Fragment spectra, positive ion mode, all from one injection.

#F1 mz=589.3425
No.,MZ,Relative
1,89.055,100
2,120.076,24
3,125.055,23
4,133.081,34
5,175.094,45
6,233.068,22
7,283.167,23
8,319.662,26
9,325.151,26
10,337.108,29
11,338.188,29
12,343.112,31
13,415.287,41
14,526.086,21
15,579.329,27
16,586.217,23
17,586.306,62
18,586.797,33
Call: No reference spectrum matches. Formula: undetermined. Elutes at 171 s.

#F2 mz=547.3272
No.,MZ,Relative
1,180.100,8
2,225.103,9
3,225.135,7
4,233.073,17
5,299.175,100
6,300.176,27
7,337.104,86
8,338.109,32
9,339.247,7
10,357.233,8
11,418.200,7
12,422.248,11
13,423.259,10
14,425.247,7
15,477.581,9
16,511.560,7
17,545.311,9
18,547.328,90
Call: Best ion formula, uncertain: C32H43N4O4+. This spectrum alone may not be enough to confirm it. Confidence 0.54. Elutes at 197 s.
Assigned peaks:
  m/z 225.103 C14H13N2O+
  m/z 357.233 C25H29N2+
  m/z 418.200 C26H28NO4+
  m/z 422.248 C30H32NO+
  m/z 423.259 C26H35N2O3+
  m/z 425.247 C30H33O2+
  m/z 547.328 precursor

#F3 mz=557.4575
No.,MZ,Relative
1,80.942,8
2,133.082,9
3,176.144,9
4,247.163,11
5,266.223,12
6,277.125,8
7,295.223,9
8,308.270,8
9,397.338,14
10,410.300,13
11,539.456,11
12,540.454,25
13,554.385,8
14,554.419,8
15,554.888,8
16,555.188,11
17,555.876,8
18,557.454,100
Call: Best ion formula, uncertain: C36H61O4+. Another ion of the same compound would help confirm this. Elutes at 307 s.

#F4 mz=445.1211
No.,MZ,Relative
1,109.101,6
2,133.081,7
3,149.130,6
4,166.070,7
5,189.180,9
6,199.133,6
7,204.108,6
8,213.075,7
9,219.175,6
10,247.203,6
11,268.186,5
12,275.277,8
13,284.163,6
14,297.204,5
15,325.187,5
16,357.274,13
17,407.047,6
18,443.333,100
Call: Best ion formula, uncertain: C23H20F3N2O2S+. Another ion of the same compound would help confirm this. Much of the strong signal is not assigned to this ion. Elutes at 305 s.

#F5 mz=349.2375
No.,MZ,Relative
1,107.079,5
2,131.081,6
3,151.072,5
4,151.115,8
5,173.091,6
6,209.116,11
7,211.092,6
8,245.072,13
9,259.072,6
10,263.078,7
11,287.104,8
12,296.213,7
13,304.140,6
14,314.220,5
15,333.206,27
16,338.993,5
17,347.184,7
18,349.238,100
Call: Best ion formula, uncertain: C21H33O4+. A better scan would help confirm this. Elutes at 169 s.

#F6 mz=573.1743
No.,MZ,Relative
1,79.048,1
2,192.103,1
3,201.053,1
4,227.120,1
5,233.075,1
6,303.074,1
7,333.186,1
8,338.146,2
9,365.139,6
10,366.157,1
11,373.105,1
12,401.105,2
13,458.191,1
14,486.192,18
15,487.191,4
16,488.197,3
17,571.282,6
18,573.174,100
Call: The ion is C30H30NaO10+. Another ion of the same compound would help confirm this. Elutes at 270 s.

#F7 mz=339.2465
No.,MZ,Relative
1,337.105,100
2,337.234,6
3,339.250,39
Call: Best ion formula, uncertain: C18H36NaO4+. A better scan would help confirm this. Much of the strong signal is not assigned to this ion. Elutes at 254 s.

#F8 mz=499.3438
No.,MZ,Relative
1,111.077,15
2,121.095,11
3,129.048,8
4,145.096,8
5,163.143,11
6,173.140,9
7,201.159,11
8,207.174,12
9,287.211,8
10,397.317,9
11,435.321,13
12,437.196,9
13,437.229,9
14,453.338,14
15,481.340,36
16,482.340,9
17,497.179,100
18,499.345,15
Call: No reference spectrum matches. Formula: undetermined. Precursor loses CH2O2 to 453.338. Low-mass fragments fit 121.095 C4H13N2O2+. Elutes at 240 s.

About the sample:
Organism or sample type: Homo sapiens
Instrument: maXis
Material: feces
Clinical group: healthy
Project: DrugMetabolism
Tags: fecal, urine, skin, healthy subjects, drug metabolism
